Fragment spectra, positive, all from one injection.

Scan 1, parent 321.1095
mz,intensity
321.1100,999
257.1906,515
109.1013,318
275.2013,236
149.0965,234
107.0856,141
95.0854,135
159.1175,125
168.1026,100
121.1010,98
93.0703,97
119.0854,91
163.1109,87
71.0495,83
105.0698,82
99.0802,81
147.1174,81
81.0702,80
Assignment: Best ion formula, uncertain: C18H18NaO4+. This scan alone may not settle the call. tR 256 s.
Peak assignments: m/z 71.0495 C4H7O+ | m/z 81.0702 C6H9+ | m/z 93.0703 C7H9+ | m/z 95.0854 C7H11+ | m/z 99.0802 C6H11O+ | m/z 105.0698 C8H9+ | m/z 107.0856 C8H11+ | m/z 109.1013 C8H13+ | m/z 119.0854 C9H11+ | m/z 121.1010 C9H13+ | m/z 147.1174 C11H15+ | m/z 149.0965 C10H13O+ | m/z 159.1175 C12H15+ | m/z 163.1109 C11H15O+ | m/z 321.1100 precursor
Ranked candidates for C18H18O4 [M+Na]+: metochalcone, COc1ccc(C=CC(=O)c2ccc(OC)cc2OC)cc1 0.21 | 5,7-dimethoxy-8-methyl-2-phenyl-2,3-dihydrochromen-4-one, COc1cc(OC)c2c(c1C)OC(c1ccccc1)CC2=O 0.03 | not listed 0.76

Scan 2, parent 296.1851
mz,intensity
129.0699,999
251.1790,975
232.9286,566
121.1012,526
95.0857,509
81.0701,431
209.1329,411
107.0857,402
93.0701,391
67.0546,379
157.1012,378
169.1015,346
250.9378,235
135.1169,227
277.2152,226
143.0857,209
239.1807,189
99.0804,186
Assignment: Ion C16H26NO4+, likely [M+NH4]+ of C16H22O4; structure open. tR 258 s.
Peak assignments: m/z 67.0546 C5H7+ | m/z 81.0701 C6H9+ | m/z 93.0701 C7H9+ | m/z 95.0857 C7H11+ | m/z 99.0804 C6H11O+ | m/z 107.0857 C8H11+ | m/z 121.1012 C9H13+ | m/z 129.0699 C10H9+ | m/z 135.1169 C10H15+ | m/z 143.0857 C11H11+ | m/z 157.1012 C12H13+ | m/z 169.1015 C13H13+

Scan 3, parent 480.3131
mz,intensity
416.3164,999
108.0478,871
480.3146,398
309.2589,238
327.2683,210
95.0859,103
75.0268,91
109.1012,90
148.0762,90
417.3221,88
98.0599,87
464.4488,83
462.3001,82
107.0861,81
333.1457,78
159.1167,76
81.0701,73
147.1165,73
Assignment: Best ion formula, uncertain: C27H46NO4S+. This scan alone may not settle the call. tR 258 s.
Peak assignments: m/z 75.0268 C3H7S+ | m/z 81.0701 C6H9+ | m/z 95.0859 C7H11+ | m/z 98.0599 C5H8NO+ | m/z 107.0861 C8H11+ | m/z 108.0478 C3H10NOS+ | m/z 109.1012 C8H13+ | m/z 147.1165 C11H15+ | m/z 148.0762 C9H10NO+ | m/z 159.1167 C12H15+ | m/z 309.2589 C23H33+ | m/z 327.2683 C23H35O+ | m/z 416.3164 C26H42NO3+ | m/z 480.3146 precursor
Ranked candidates for C27H45NO4S [M+H]+: CSCCNC(=O)CCC(C)C1CCC2C3C(O)CC4CC(O)CCC4(C)C3CC(=O)C12C (in silico) 0.09 | CSCCNC(=O)CCC(C)C1CCC2C3C(=O)C(O)C4CC(O)CCC4(C)C3CCC12C (in silico) 0.03 | not listed 0.88

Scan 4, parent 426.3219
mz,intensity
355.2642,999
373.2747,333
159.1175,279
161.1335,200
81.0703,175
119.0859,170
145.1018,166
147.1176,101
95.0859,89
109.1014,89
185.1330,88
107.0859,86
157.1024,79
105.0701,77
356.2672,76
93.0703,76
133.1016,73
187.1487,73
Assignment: [M+NH4]+ of C24H40O5; best candidate, uncertain: Muricholic acid, CC(CCC(=O)O)C1CCC2C3C(O)C(O)C4CC(O)CCC4(C)C3CCC12C. Class: Steroids and steroid derivatives. tR 260 s.
Peak assignments: m/z 81.0703 C6H9+ | m/z 93.0703 C7H9+ | m/z 95.0859 C7H11+ | m/z 105.0701 C8H9+ | m/z 107.0859 C8H11+ | m/z 109.1014 C8H13+ | m/z 119.0859 C9H11+ | m/z 133.1016 C10H13+ | m/z 145.1018 C11H13+ | m/z 147.1176 C11H15+ | m/z 159.1175 C12H15+ | m/z 161.1335 C12H17+ | m/z 185.1330 C14H17+ | m/z 187.1487 C14H19+ | m/z 355.2642 C24H35O2+ | m/z 373.2747 C24H37O3+
Ranked candidates for C24H40O5 [M+NH4]+: Muricholic acid, CC(CCC(=O)O)C1CCC2C3C(O)C(O)C4CC(O)CCC4(C)C3CCC12C 0.70 | CC(CCC(=O)O)C1CCC2C3C(O)CC4CC(O)CCC4(C)C3C(O)CC12C 0.05 | not listed 0.25

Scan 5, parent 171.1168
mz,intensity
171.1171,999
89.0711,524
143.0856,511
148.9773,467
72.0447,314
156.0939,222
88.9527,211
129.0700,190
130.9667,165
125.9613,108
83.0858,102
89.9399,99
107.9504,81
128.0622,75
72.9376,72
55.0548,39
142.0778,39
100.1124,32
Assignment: Best ion formula, uncertain: C13H15+. Possibly formed in the source. tR 262 s.

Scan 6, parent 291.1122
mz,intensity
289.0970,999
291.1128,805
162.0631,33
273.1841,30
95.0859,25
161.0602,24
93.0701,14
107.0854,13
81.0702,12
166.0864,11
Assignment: Best ion formula, uncertain: C18H15N2O2+. This scan alone may not settle the call. tR 262 s.

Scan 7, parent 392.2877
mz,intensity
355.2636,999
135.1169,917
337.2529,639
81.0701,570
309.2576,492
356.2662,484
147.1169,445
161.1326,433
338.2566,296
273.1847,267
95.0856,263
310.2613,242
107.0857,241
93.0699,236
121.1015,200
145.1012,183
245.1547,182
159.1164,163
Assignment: [M+H]+ of C24H38O4; probably 12-Ketolithocholic acid, CC(CCC(=O)O)C1CCC2C3CCC4CC(O)CCC4(C)C3CC(=O)C12C or a near isomer. Class: Steroids and steroid derivatives. The selected precursor is its M+1 isotope peak. tR 262 s.

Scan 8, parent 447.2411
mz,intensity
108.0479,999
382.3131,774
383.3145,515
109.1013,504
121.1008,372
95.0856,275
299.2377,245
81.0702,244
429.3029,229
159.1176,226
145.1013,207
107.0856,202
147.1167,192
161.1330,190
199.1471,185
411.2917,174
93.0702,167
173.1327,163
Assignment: By mass alone: 173.1327 C13H17+, 161.1330 C12H17+, 159.1176 C12H15+, 147.1167 C11H15+, 145.1013 C11H13+, 121.1008 C9H13+, 109.1013 C8H13+, 107.0856 C8H11+, 95.0856 C7H11+, 93.0702 C7H9+, 81.0702 C6H9+. Formula: undetermined. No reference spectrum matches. tR 263 s.

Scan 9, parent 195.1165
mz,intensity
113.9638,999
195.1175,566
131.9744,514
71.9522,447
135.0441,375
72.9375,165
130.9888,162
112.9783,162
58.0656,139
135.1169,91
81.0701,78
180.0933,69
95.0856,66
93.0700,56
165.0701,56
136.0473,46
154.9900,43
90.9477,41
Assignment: Best ion formula, uncertain: C15H15+. This ion alone may not settle the call. Some main peaks are unassigned, so the spectrum may be mixed. tR 263 s.

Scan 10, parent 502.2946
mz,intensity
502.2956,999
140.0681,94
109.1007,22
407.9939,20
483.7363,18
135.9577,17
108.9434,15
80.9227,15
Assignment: Best ion formula, uncertain: C27H45NNaO4S+. This ion alone may not settle the call. tR 264 s.
Peak assignments: m/z 109.1007 C8H13+ | m/z 140.0681 C5H11NNaO2+ | m/z 502.2956 precursor

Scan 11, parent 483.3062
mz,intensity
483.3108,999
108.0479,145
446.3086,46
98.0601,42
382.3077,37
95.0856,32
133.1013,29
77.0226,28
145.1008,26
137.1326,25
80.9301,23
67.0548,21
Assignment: By mass alone: 145.1008 C11H13+, 137.1326 C10H17+, 133.1013 C10H13+, 98.0601 C5H8NO+, 95.0856 C7H11+, 67.0548 C5H7+. Formula: undetermined. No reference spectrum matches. tR 264 s.

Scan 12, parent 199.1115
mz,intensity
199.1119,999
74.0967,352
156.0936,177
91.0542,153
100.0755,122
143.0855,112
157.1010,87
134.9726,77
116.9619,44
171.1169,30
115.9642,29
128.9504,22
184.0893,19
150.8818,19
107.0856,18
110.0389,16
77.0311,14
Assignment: Composition C14H15O+; not identified further. This scan alone may not settle the call. tR 264 s.

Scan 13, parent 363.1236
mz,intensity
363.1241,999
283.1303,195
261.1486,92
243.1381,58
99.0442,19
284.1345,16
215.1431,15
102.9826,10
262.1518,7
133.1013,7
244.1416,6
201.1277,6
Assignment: Ion C17H24NaO5S+, likely [M+Na]+ of C17H24O5S; structure open. This ion alone may not settle the call. tR 265 s.
Peak assignments: m/z 99.0442 C5H7O2+ | m/z 102.9826 CH4NaO2S+ | m/z 215.1431 C15H19O+ | m/z 243.1381 C16H19O2+ | m/z 261.1486 C16H21O3+ | m/z 283.1303 C16H20NaO3+ | m/z 363.1241 precursor

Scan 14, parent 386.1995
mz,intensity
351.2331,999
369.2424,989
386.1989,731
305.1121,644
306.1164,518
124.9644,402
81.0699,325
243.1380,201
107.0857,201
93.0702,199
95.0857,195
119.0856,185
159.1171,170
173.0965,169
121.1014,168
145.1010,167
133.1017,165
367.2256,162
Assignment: By mass alone: 159.1171 C12H15+, 145.1010 C11H13+, 133.1017 C10H13+, 121.1014 C9H13+, 119.0856 C9H11+, 107.0857 C8H11+, 95.0857 C7H11+, 93.0702 C7H9+, 81.0699 C6H9+. Formula: undetermined. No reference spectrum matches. tR 265 s.

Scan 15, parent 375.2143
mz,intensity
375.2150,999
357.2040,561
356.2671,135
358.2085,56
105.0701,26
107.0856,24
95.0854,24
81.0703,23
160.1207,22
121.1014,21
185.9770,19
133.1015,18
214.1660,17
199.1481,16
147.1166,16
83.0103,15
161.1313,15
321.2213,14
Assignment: [M+Na]+ of C20H32O5; a weak lead is Prostaglandin E2, CCCCCC(O)C=CC1C(O)CC(=O)C1CC=CCCCC(=O)O or something close to it. tR 266 s.
Peak assignments: m/z 81.0703 C6H9+ | m/z 95.0854 C7H11+ | m/z 105.0701 C8H9+ | m/z 107.0856 C8H11+ | m/z 357.2040 C20H30NaO4+ | m/z 375.2150 precursor
Ranked candidates for C20H32O5 [M+Na]+: Prostaglandin E2, CCCCCC(O)C=CC1C(O)CC(=O)C1CC=CCCCC(=O)O 0.18 | PGI2, CCCCCC(O)C=CC1C(O)CC2OC(=CCCCC(=O)O)CC21 0.18 | Prostaglandin H2, CCCCCC(O)C=CC1C2CC(OO2)C1CC=CCCCC(=O)O 0.08 | not listed 0.56

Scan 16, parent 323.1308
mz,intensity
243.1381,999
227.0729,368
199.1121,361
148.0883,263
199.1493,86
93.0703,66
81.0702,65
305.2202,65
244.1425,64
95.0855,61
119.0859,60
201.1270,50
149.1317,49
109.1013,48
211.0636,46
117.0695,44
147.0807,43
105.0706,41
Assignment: By mass alone: 119.0859 C9H11+, 95.0855 C7H11+, 93.0703 C7H9+, 81.0702 C6H9+. Formula: undetermined. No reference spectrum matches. tR 266 s.

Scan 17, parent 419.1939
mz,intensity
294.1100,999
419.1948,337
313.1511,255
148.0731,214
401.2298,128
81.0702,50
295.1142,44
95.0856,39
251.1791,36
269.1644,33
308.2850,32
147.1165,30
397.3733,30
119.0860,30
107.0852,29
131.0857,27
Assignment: Ion C23H28N2NaO4+, likely [M+Na]+ of C23H28N2O4; structure open. tR 267 s.
Peak assignments: m/z 81.0702 C6H9+ | m/z 148.0731 C7H11NNaO+ | m/z 294.1100 C16H17NNaO3+ | m/z 419.1948 precursor

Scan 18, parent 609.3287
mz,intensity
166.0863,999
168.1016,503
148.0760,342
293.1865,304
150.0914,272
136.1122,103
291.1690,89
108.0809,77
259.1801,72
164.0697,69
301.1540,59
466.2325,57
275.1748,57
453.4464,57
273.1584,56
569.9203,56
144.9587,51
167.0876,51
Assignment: Ion C33H45N4O7+, likely [M+H]+ of C33H44N4O7; structure open. Class: Tetrapyrroles and derivatives. tR 268 s.
Peak assignments: m/z 108.0809 C7H10N+ | m/z 136.1122 C9H14N+ | m/z 148.0760 C9H10NO+ | m/z 150.0914 C9H12NO+ | m/z 166.0863 C9H12NO2+ | m/z 168.1016 C9H14NO2+ | m/z 259.1801 C16H23N2O+ | m/z 275.1748 C16H23N2O2+ | m/z 293.1865 C16H25N2O3+ | m/z 301.1540 C17H21N2O3+ | m/z 466.2325 C26H32N3O5+
Ranked candidates for C33H44N4O7 [M+H]+: CCC1=C(C)C(Cc2[nH]c(Cc3[nH]c(CC4NC(=O)C(C)=C4CCO)c(C)c3CCC(=O)O)c(CCC(=O)O)c2C)NC1=O 0.10 | not listed 0.90

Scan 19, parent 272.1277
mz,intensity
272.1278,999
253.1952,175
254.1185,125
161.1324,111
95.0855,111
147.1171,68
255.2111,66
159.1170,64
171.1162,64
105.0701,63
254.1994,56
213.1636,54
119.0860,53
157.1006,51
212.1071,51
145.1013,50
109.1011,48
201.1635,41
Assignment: Best ion formula, uncertain: C16H18NO3+. tR 269 s.
Peak assignments: m/z 95.0855 C7H11+ | m/z 105.0701 C8H9+ | m/z 109.1011 C8H13+ | m/z 119.0860 C9H11+ | m/z 145.1013 C11H13+ | m/z 147.1171 C11H15+ | m/z 157.1006 C12H13+ | m/z 159.1170 C12H15+ | m/z 171.1162 C13H15+ | m/z 212.1071 C14H14NO+ | m/z 254.1185 C16H16NO2+ | m/z 272.1278 precursor

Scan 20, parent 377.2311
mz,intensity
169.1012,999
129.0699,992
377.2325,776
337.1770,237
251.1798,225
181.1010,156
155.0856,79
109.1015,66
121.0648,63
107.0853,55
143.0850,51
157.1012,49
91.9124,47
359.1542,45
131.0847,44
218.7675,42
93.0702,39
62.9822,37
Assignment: Best ion formula, uncertain: C22H33O5+. tR 269 s.
Peak assignments: m/z 107.0853 C8H11+ | m/z 109.1015 C8H13+ | m/z 121.0648 C8H9O+ | m/z 129.0699 C10H9+ | m/z 131.0847 C10H11+ | m/z 143.0850 C11H11+ | m/z 155.0856 C12H11+ | m/z 157.1012 C12H13+ | m/z 169.1012 C13H13+ | m/z 181.1010 C14H13+ | m/z 251.1798 C19H23+ | m/z 377.2325 precursor

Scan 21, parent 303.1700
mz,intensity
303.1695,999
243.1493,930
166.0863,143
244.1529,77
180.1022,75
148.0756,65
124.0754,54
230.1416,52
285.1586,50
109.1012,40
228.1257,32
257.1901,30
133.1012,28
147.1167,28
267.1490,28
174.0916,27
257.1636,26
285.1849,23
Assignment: [M+H]+ of C17H22N2O3; a weak lead is CCC1=C(C)C(=O)NC1=Cc1[nH]c(C)c(CCC(=O)O)c1C or something close to it. Class: Tetrapyrroles and derivatives. tR 271 s.
Peak assignments: m/z 109.1012 C8H13+ | m/z 124.0754 C7H10NO+ | m/z 148.0756 C9H10NO+ | m/z 166.0863 C9H12NO2+ | m/z 180.1022 C10H14NO2+ | m/z 243.1493 C15H19N2O+ | m/z 303.1695 precursor
Ranked candidates for C17H22N2O3 [M+H]+: CCC1=C(C)C(=O)NC1=Cc1[nH]c(C)c(CCC(=O)O)c1C 0.29 | CCC1=C(CC)C(=Cc2[nH]cc(CCC(=O)O)c2C)NC1=O 0.05 | CCC1=C(C)C(=O)NC1=Cc1cc(C)c(CCCC(=O)O)[nH]1 0.04 | not listed 0.62

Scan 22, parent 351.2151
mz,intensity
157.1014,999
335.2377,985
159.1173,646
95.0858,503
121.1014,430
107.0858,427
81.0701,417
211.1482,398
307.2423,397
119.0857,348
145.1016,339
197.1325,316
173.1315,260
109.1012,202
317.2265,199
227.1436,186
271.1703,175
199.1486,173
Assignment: Best ion formula, uncertain: C20H31O5+. tR 273 s.
Peak assignments: m/z 81.0701 C6H9+ | m/z 95.0858 C7H11+ | m/z 107.0858 C8H11+ | m/z 109.1012 C8H13+ | m/z 119.0857 C9H11+ | m/z 121.1014 C9H13+ | m/z 145.1016 C11H13+ | m/z 157.1014 C12H13+ | m/z 159.1173 C12H15+ | m/z 199.1486 C15H19+ | m/z 271.1703 C18H23O2+

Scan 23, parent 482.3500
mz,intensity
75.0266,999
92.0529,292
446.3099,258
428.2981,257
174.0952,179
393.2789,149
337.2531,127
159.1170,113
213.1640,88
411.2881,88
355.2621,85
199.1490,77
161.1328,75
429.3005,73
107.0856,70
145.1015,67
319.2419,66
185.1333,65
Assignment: By mass alone: 161.1328 C12H17+, 159.1170 C12H15+, 145.1015 C11H13+, 107.0856 C8H11+. Formula: undetermined. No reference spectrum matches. tR 274 s.

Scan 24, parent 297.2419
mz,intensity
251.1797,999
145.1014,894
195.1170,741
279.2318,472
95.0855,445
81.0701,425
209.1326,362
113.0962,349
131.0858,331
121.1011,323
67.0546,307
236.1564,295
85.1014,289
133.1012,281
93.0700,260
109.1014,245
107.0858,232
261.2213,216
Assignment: Composition C18H33O3+; not identified further. tR 275 s.
Peak assignments: m/z 67.0546 C5H7+ | m/z 81.0701 C6H9+ | m/z 85.1014 C6H13+ | m/z 93.0700 C7H9+ | m/z 95.0855 C7H11+ | m/z 107.0858 C8H11+ | m/z 109.1014 C8H13+ | m/z 113.0962 C7H13O+ | m/z 121.1011 C9H13+ | m/z 131.0858 C10H11+ | m/z 133.1012 C10H13+ | m/z 145.1014 C11H13+ | m/z 261.2213 C18H29O+ | m/z 279.2318 C18H31O2+

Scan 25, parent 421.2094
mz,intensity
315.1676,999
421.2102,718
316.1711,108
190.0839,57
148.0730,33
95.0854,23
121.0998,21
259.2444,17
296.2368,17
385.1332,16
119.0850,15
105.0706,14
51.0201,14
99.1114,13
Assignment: Ion C23H30N2NaO4+, likely [M+Na]+ of C23H30N2O4; structure open. tR 276 s.
Peak assignments: m/z 190.0839 C9H13NNaO2+ | m/z 315.1676 C16H24N2NaO3+ | m/z 421.2102 precursor

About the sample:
Organism or sample type: Rattus norvegicus
Instrument: Q Exactive
Study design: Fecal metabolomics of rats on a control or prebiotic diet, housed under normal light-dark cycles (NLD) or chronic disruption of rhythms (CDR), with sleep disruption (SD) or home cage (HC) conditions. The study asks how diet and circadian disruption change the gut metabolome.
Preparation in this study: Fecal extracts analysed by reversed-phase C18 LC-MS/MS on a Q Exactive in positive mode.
Material: feces
Treatment: prebiotic diet
Setting: chronic disruption of rhythms
Data set: ONR Primary - Rat - fecal
